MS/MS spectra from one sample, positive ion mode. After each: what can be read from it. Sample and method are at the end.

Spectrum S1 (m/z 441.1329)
large | 123.0440 [C7H7O2+]; 161.0598 [C10H9O2+]; 211.0760; 225.0915 [C15H13O2+]; 319.0972
medium | 131.0487 [C9H7O+]; 141.0697 [C11H9+]; 145.0648 [C10H9O+]; 147.0439 [C9H7O2+]; 153.0697 [C12H9+]; 155.0853 [C12H11+]; 165.0699 [C13H9+]; 169.0650 [C12H9O+]; 173.0600 [C11H9O2+]; 175.0386 [C10H7O3+]; 179.0863; 183.0809 [C13H11O+]; 185.0600 [C12H9O2+]; 191.0856 [C15H11+]; 195.0806 [C14H11O+]; 197.0600 [C13H9O2+]; 197.0961 [C14H13O+]; 201.0548 [C12H9O3+]; 207.0806 [C15H11O+]; 212.0838; 213.0556; 219.0807 [C16H11O+]; 223.0758 [C15H11O2+]; 237.0914 [C16H13O2+]; 273.0914 [C19H13O2+]; 301.0872; 315.1023; 327.1017 [C22H15O3+]; 329.0814; 343.0968 [C22H15O4+ (loss of C5H6O2)]; 344.1060
Annotation: Ion formula probably C27H21O6+. This ion alone may not settle the call. Eluted at 9.6 min.

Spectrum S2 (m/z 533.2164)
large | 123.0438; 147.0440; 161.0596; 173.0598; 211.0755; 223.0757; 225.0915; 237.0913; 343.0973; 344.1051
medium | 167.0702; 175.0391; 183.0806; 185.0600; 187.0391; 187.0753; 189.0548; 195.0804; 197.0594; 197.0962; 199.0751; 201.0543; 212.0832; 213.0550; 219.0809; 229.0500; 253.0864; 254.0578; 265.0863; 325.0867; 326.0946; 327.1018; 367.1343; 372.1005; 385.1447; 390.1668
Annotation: Low-mass fragments fit 167.0702 C9H11O3+, 123.0438 C7H7O2+. Eluted at 9.6 min.

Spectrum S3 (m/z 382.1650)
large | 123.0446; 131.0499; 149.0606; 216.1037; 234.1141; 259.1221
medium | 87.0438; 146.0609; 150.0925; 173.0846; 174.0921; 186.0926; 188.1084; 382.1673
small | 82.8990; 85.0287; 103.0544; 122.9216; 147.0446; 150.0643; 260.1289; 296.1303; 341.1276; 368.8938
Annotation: Composition C22H24NO5+; not identified further. This ion alone may not settle the call. Eluted at 9.6 min.

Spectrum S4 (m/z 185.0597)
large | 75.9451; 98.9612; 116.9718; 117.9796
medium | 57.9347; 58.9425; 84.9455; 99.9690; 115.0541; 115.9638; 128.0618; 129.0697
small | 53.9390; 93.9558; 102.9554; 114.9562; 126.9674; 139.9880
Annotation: Ion formula probably C12H9O2+. Much of the strong signal is not assigned to this ion. Eluted at 9.6 min.

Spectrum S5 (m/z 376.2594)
large | 209.1285 [C11H17N2O2+]; 293.1864 [C16H25N2O3+ (loss of C5H9N)]; 302.1862 [C17H24N3O2+ (loss of C4H10O)]; 376.2588 [C21H34N3O3+ (precursor)]
medium | 275.1752 [C16H23N2O2+]; 292.2018 [C16H26N3O2+ (loss of C5H8O)]
small | 125.0704 [C6H9N2O+]; 126.0547 [C6H8NO2+]; 208.1448 [C11H18N3O+]; 210.1131; 218.1288 [C12H16N3O+]; 219.1128 [C12H15N2O2+]; 302.1472; 358.2484 [C21H32N3O2+ (loss of H2O)]
Annotation: Tentatively CC(C)(C)C(=O)Nc1cc(NC(=O)C(C)(C)C)cc(NC(=O)C(C)(C)C)c1 (C21H33N3O3, [M+H]+). Class: Benzene and substituted derivatives. Eluted at 9.7 min.
Possible structures for C21H33N3O3 [M+H]+ (probability): CC(C)(C)C(=O)Nc1cc(NC(=O)C(C)(C)C)cc(NC(=O)C(C)(C)C)c1 (70%); none of these (30%)

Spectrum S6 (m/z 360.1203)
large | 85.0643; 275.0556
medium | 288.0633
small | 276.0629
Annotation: Ranked ion formulas (unconfirmed): C15H23NO7P+, score 0.52. If C15H23NO7P+: assigned ions: 288.0633 C11H15NO6P+, 276.0629 C10H15NO6P+, 85.0643 C5H9O+. Eluted at 9.7 min.

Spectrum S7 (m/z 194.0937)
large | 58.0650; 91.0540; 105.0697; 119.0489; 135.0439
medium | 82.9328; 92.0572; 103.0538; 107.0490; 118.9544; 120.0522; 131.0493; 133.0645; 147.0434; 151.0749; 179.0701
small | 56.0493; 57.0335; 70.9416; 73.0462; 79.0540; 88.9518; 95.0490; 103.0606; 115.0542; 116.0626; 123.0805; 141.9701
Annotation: Low-mass fragments fit 123.0805 C8H11O+, 115.0542 C9H7+, 107.0490 C7H7O+, 105.0697 C8H9+, 103.0538 C8H7+, 95.0490 C6H7O+, 91.0540 C7H7+, 79.0540 C6H7+, 58.0650 C3H8N+, 57.0335 C3H5O+, 56.0493 C3H6N+. Eluted at 9.7 min.

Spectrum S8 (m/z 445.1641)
large | 255.0655 [C15H11O4+]
medium | 256.0732 [C15H12O4+•]; 258.0527 [C14H10O5+•]; 296.1049
small | 123.0439 [C7H7O2+]; 147.0803 [C10H11O+]; 209.0600 [C14H9O2+]; 221.0963 [C16H13O+]; 226.0628; 237.0550 [C15H9O3+]; 241.0499 [C14H9O4+]; 242.0577; 245.0448 [C13H9O5+]; 249.0913 [C17H13O2+]; 253.0861 [C16H13O3+]; 254.0576; 263.0706 [C17H11O3+]; 267.1019 [C17H15O3+]; 277.0866; 278.0943; 281.0815; 295.0970; 375.0869
Annotation: Likely formula C27H24O6 ([M+H]+, ion C27H25O6+). Eluted at 9.7 min.

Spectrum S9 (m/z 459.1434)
large | 123.0439 [C7H7O2+]; 147.0438 [C9H7O2+]; 148.0517 [C9H8O2+•]; 237.0916; 254.0573 [C15H10O4+•]; 265.0863 [C17H13O3+]
medium | 69.0333 [C4H5O+]; 131.0492 [C9H7O+]; 135.0438 [C8H7O2+]; 145.0649 [C10H9O+]; 149.0598 [C9H9O2+]; 161.0596 [C10H9O2+]; 175.0387 [C10H7O3+]; 197.0598 [C13H9O2+]; 199.0762; 209.0967; 219.0807 [C16H11O+]; 220.0705; 223.0765; 225.0560; 225.0912 [C15H13O2+]; 238.0629 [C15H10O3+•]; 239.0705 [C15H11O3+]; 243.0654 [C14H11O4+]; 247.0761; 249.0556; 249.0912 [C17H13O2+]; 255.0661; 263.0713; 265.0507; 277.0505; 277.0871; 283.0613; 293.0451; 295.0963 [C18H15O4+]; 375.0875
Annotation: Likely formula C27H22O7 ([M+H]+, ion C27H23O7+). Eluted at 9.8 min.

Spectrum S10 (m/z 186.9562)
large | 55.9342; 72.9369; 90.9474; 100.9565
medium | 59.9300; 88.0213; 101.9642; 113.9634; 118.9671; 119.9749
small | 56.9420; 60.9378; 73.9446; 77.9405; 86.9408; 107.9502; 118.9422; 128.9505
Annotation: Likely inorganic or metal-containing ion. Eluted at 9.8 min.

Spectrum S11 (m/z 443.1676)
large | 123.0437 [C7H7O2+]; 145.0645 [C10H9O+]; 147.0438 [C9H7O2+]; 159.0803 [C11H11O+]; 255.0651 [C15H11O4+]; 256.0729 [C15H12O4+•]
medium | 119.0487 [C8H7O+]; 131.0488 [C9H7O+]; 161.0594 [C10H9O2+]; 191.0854 [C15H11+]; 201.0541 [C12H9O3+]; 211.0750 [C14H11O2+]; 219.0806 [C16H11O+]; 221.0961 [C16H13O+]; 223.0754 [C15H11O2+]; 226.0625 [C14H10O3+•]; 237.0911 [C16H13O2+]; 241.0498 [C14H9O4+]; 242.0573 [C14H10O4+•]; 249.0910; 254.0572; 258.0522 [C14H10O5+•]; 265.0858; 267.0656; 267.1012 [C17H15O3+]; 277.0865; 281.0818; 283.0600; 293.0808; 295.0969; 296.1046; 346.1389 [C17H23NaO6+•]
small | 157.0642 [C11H9O+]; 225.0908 [C15H13O2+]; 263.0701; 278.0941
Annotation: Ion formula probably C22H28NaO8+. Eluted at 9.8 min.

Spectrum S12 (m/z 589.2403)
large | 335.0883 [C18H16NaO5+]; 350.1118 [C19H19NaO5+•]
medium | 186.0648 [C10H11NaO2+•]; 187.0362 [C9H8NaO3+]; 589.2400 [C32H38NaO9+ (precursor)]
small | 217.0836 [C11H14NaO3+]
Annotation: Likely formula C32H38O9 ([M+Na]+, ion C32H38NaO9+). Eluted at 9.8 min.

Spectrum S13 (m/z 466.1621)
large | 250.0473 [C10H13KNO4+]; 251.0553 [C12H11O6+]; 301.0832 [C15H18KO4+]; 303.0865 [C16H15O6+]; 380.1254 [C20H23KNO4+ (loss of C4H6O2)]; 396.1204 [C20H23KNO5+ (loss of C4H6O)]; 397.1282 [C20H24KNO5+•]
medium | 119.0339 [C4H7O4+]; 169.0622 [C7H14KO2+]; 170.0573 [C6H13KNO2+]; 200.0439; 248.0682 [C11H15KNO3+]; 249.0757 [C13H13O5+]; 251.0308 [C10H12KO5+]; 264.0627 [C11H15KNO4+]; 276.0632 [C12H15KNO4+]; 278.0433; 279.0504 [C11H14KNO5+•]; 340.0941 [C17H19KNO4+]; 368.1251 [C19H23KNO4+ (loss of C5H6O2)]; 369.1329 [C21H21O6+ (loss of C3H8KN)]; 379.1169 [C20H22KNO4+•]; 382.1049 [C19H21KNO5+ (loss of C5H8O)]; 408.1216; 424.1148 [C21H23KNO6+ (loss of C3H6)]; 425.1230 [C21H24KNO6+•]; 466.1614 [C24H29KNO6+ (precursor)]
small | 147.0287 [C5H7O5+]; 196.0489; 226.0474 [C8H13KNO4+]; 239.0548 [C11H11O6+]; 274.0836 [C13H17KNO3+]; 346.1441 [C22H20NO3+]; 354.1092 [C18H21KNO4+]; 355.1166 [C20H19O6+]; 410.1005 [C20H21KNO6+ (loss of C4H8)]
Annotation: Ion formula probably C24H29KNO6+. This ion alone may not settle the call. Eluted at 9.8 min.

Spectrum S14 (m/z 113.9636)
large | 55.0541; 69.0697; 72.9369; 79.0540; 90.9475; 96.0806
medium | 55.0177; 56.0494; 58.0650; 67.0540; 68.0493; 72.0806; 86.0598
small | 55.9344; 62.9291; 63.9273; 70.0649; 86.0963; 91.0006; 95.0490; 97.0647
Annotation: Not annotated. Eluted at 9.9 min.

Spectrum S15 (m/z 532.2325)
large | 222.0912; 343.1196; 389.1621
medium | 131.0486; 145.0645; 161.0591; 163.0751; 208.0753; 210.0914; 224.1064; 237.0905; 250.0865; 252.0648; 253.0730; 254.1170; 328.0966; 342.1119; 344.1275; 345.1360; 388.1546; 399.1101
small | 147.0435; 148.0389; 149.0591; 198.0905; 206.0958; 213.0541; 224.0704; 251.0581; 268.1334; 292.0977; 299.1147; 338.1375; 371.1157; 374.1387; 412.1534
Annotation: Ranked ion formulas (unconfirmed): C31H34NO7+, score 0.79; C23H38N3O9S+, score 0.08. Top candidate: [M+H]+ of C31H33NO7. If C31H34NO7+: main product ions: 412.1534 C26H22NO4+, 388.1546 C24H22NO4+, 374.1387 C23H20NO4+, 344.1275 C22H18NO3+, 342.1119 C22H16NO3+, 338.1375 C20H20NO4+, 328.0966 C21H14NO3+, 268.1334 C17H18NO2+, 254.1170 C16H16NO2+, 252.0648 C15H10NO3+, 250.0865 C16H12NO2+, 237.0905 C16H13O2+, 224.1064 C15H14NO+, 224.0704 C14H10NO2+, 222.0912 C15H12NO+, 213.0541 C13H9O3+, 210.0914 C14H12NO+, 208.0753 C14H10NO+, 206.0958 C15H12N+, 198.0905 C13H12NO+, 163.0751 C10H11O2+, 161.0591 C10H9O2+, 149.0591 C9H9O2+, 148.0389 C8H6NO2+, 147.0435 C9H7O2+, 145.0645 C10H9O+, 131.0486 C9H7O+. Eluted at 9.9 min.

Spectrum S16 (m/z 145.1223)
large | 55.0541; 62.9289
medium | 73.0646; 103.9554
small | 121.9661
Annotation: Composition C8H17O2+; not identified further. Much of the strong signal is not assigned to this ion. Eluted at 9.9 min.

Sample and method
Sample origin: Piper
MS platform: Orbitrap ID-X
Preparation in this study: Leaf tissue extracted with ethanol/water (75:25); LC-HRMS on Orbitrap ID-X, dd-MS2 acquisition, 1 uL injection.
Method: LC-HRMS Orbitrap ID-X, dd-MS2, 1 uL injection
Extract: ethanol/water 75:25
Material: leaf
Data set: Piper Plants LC-HRMS Screening
